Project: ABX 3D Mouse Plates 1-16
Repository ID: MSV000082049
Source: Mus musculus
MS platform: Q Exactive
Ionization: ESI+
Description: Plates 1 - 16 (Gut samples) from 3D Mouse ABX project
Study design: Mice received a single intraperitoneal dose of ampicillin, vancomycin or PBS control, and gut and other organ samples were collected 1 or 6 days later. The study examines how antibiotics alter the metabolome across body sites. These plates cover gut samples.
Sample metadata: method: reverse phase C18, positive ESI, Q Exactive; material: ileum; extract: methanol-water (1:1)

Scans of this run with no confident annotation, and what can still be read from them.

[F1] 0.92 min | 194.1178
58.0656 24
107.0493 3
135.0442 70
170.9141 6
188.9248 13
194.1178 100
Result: Losses from the precursor: C3H9N to 135.0442. Fragments: 135.0442 C8H7O2+, 107.0493 C7H7O+, 58.0656 C3H8N+. [M]+ of C11H16NO2; a weak lead is (4-carboxyphenyl)methyl-trimethylazanium, C[N+](C)(C)Cc1ccc(C(=O)O)cc1 or something close to it. Class: Benzene and substituted derivatives.
Chance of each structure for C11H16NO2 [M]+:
- (4-carboxyphenyl)methyl-trimethylazanium, C[N+](C)(C)Cc1ccc(C(=O)O)cc1 43%
- (3-carboxyphenyl)methyl-trimethylazanium, C[N+](C)(C)Cc1cccc(C(=O)O)c1 3%
- not listed 54%

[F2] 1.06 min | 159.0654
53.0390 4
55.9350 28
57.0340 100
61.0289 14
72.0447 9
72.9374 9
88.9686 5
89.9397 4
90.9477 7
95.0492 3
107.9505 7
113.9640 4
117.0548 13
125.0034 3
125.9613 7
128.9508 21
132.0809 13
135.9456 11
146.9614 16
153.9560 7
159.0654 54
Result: Losses from the precursor: C2H2O to 117.0548. Peaks explained: 117.0548 C5H9O3+, 61.0289 C2H5O2+, 57.0340 C3H5O+. Best ion formula, uncertain: C7H11O4+. May be an in-source fragment.

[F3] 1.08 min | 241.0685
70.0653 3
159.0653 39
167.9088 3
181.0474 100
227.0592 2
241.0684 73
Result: Losses from the precursor: C2H4O2 to 181.0474. Fragment formulas: 181.0474 C7H10NaO4+, 159.0653 C7H11O4+. Likely triacetin, CC(=O)OCC(COC(C)=O)OC(C)=O (C9H14O6, [M+Na]+). Class: Glycerolipids.
Chance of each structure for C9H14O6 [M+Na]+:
- triacetin, CC(=O)OCC(COC(C)=O)OC(C)=O 78%
- not listed 22%

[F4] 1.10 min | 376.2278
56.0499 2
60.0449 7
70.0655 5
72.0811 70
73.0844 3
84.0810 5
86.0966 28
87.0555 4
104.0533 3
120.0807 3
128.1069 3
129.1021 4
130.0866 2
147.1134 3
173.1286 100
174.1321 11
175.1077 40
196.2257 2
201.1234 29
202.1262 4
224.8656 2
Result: Best ion formula, uncertain: C16H31N4O6+. What was isolated is the M+1 isotope of that ion.

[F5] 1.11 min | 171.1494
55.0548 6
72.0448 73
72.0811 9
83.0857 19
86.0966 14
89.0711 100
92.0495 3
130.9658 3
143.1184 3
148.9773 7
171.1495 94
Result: Fragment formulas: 89.0711 C3H9N2O+, 86.0966 C5H12N+, 83.0857 C6H11+, 72.0448 C3H6NO+. Ion C9H19N2O+, likely [M+H]+ of C9H18N2O; structure open.
Chance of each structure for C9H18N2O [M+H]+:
- 3-Cyclohexyl-1,1-dimethylurea, CN(C)C(=O)NC1CCCCC1 28%
- not listed 72%

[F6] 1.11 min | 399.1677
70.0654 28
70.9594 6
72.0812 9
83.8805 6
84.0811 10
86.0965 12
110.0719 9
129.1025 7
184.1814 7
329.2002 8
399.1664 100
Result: Ion C15H28N4NaO5S+, likely [M+Na]+ of C15H28N4O5S; structure open. This ion alone may not settle the call.

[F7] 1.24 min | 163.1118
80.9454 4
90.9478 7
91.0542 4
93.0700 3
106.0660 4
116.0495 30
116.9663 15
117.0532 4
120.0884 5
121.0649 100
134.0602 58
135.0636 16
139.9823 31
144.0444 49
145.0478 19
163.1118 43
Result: Losses from the precursor: C3H6 to 121.0649. Fragments: 121.0649 C8H9O+, 91.0542 C7H7+. Ion C11H15O+, likely [M+H]+ of C11H14O; structure open.

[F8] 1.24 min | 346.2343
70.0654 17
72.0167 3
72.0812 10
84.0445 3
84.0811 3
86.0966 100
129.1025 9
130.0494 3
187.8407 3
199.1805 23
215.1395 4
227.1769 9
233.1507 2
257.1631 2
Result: Fragment formulas: 199.1805 C11H23N2O+, 129.1025 C6H13N2O+, 86.0966 C5H12N+, 72.0812 C4H10N+, 70.0654 C4H8N+. [M+H]+ of C16H31N3O5; a weak lead is Leu-Leu-Thr, CC(C)CC(N)C(=O)NC(CC(C)C)C(=O)NC(C(=O)O)C(C)O or something close to it. Class: Polypeptides.

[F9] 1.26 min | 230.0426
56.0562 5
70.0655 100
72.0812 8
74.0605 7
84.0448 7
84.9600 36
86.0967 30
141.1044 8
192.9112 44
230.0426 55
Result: Likely inorganic or metal-containing ion. A better scan would help confirm this.

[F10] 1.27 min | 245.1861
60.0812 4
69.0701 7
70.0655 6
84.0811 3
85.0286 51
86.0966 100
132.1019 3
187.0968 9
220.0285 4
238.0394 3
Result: Fragments: 86.0966 C5H12N+, 85.0286 C4H5O2+, 70.0655 C4H8N+, 69.0701 C5H9+. [M+H]+ of C12H24N2O3; a weak lead is Leucylleucine, CC(C)CC(N)C(=O)NC(CC(C)C)C(=O)O or something close to it. Class: Carboxylic acids and derivatives.
Chance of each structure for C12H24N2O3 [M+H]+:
- Leucylleucine, CC(C)CC(N)C(=O)NC(CC(C)C)C(=O)O 54%
- H-Leu-Ile-OH, CCC(C)C(NC(=O)C(N)CC(C)C)C(=O)O 5%
- H-Ile-Leu-OH, CCC(C)C(N)C(=O)NC(CC(C)C)C(=O)O 4%
- Isoleucylisoleucine, CCC(C)C(N)C(=O)NC(C(=O)O)C(C)CC 3%
- not listed 34%

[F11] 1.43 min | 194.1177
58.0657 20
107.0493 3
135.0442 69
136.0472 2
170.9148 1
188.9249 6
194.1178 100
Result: Losses from the precursor: C3H9N to 135.0442. Tentatively (4-carboxyphenyl)methyl-trimethylazanium, C[N+](C)(C)Cc1ccc(C(=O)O)cc1 (C11H16NO2, [M]+).
Chance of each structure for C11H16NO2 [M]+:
- (4-carboxyphenyl)methyl-trimethylazanium, C[N+](C)(C)Cc1ccc(C(=O)O)cc1 58%
- (3-carboxyphenyl)methyl-trimethylazanium, C[N+](C)(C)Cc1cccc(C(=O)O)c1 6%
- not listed 36%

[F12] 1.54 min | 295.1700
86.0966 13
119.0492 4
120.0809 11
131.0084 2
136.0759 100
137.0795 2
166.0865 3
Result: Fragments with one fitting formula: 120.0809 C8H10N+, 86.0966 C5H12N+.

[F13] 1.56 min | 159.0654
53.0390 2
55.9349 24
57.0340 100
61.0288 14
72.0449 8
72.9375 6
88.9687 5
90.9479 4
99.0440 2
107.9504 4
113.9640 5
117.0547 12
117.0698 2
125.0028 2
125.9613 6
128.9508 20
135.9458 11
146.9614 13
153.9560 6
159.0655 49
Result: Losses from the precursor: C2H2O to 117.0547. Peaks explained: 61.0288 C2H5O2+, 57.0340 C3H5O+. Best ion formula, uncertain: C7H11O4+. May be an in-source fragment.

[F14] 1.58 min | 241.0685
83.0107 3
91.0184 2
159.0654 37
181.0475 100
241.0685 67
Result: Losses from the precursor: C2H4O2 to 181.0475. Fragments: 181.0475 C7H10NaO4+, 159.0654 C7H11O4+. Tentatively triacetin, CC(=O)OCC(COC(C)=O)OC(C)=O (C9H14O6, [M+Na]+).
Chance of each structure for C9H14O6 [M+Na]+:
- triacetin, CC(=O)OCC(COC(C)=O)OC(C)=O 69%
- not listed 31%

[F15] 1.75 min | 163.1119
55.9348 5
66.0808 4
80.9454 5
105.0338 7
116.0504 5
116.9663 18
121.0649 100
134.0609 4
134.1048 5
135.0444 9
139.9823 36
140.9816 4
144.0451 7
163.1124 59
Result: Losses from the precursor: C3H6 to 121.0649. Fragment formulas: 121.0649 C8H9O+, 105.0338 C7H5O+. Ion C11H15O+, likely [M+H]+ of C11H14O; structure open.
Chance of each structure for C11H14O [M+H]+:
- 4'-Isopropylacetophenone, CC(=O)c1ccc(C(C)C)cc1 44%
- not listed 56%

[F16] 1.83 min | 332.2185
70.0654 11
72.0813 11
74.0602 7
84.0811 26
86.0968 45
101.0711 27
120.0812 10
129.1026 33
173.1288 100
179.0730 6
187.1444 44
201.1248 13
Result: Main product ions: 173.1288 C8H17N2O2+, 86.0968 C5H12N+. Ion C15H30N3O5+, likely [M+H]+ of C15H29N3O5; structure open.
Chance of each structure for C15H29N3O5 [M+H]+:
- Thr-Val-Leu, CC(C)CC(NC(=O)C(NC(=O)C(N)C(C)O)C(C)C)C(=O)O 20%
- Thr-Val-Ile, CCC(C)C(NC(=O)C(NC(=O)C(N)C(C)O)C(C)C)C(=O)O 14%
- not listed 66%

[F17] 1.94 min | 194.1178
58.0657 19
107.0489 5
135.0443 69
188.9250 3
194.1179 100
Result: Losses from the precursor: C3H9N to 135.0443. Assigned ions: 135.0443 C8H7O2+, 107.0489 C7H7O+, 58.0657 C3H8N+. Tentatively (4-carboxyphenyl)methyl-trimethylazanium, C[N+](C)(C)Cc1ccc(C(=O)O)cc1 (C11H16NO2, [M]+).
Chance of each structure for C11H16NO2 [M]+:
- (4-carboxyphenyl)methyl-trimethylazanium, C[N+](C)(C)Cc1ccc(C(=O)O)cc1 58%
- (3-carboxyphenyl)methyl-trimethylazanium, C[N+](C)(C)Cc1cccc(C(=O)O)c1 6%
- not listed 36%

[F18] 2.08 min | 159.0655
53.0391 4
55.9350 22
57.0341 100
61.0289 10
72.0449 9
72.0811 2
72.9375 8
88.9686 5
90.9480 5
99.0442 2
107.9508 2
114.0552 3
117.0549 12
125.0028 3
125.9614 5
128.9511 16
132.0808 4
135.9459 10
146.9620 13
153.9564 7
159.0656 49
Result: Losses from the precursor: C2H2O to 117.0549. Main product ions: 117.0549 C5H9O3+, 61.0289 C2H5O2+, 57.0341 C3H5O+, 53.0391 C4H5+. Best ion formula, uncertain: C7H11O4+. May be an in-source fragment.

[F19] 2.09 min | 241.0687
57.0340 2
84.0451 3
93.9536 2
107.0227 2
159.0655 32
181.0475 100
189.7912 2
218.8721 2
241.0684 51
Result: Losses from the precursor: C2H4O2 to 181.0475. Assigned ions: 181.0475 C7H10NaO4+, 159.0655 C7H11O4+. Likely triacetin, CC(=O)OCC(COC(C)=O)OC(C)=O (C9H14O6, [M+Na]+). Class: Glycerolipids.
Chance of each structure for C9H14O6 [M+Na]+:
- triacetin, CC(=O)OCC(COC(C)=O)OC(C)=O 78%
- not listed 22%
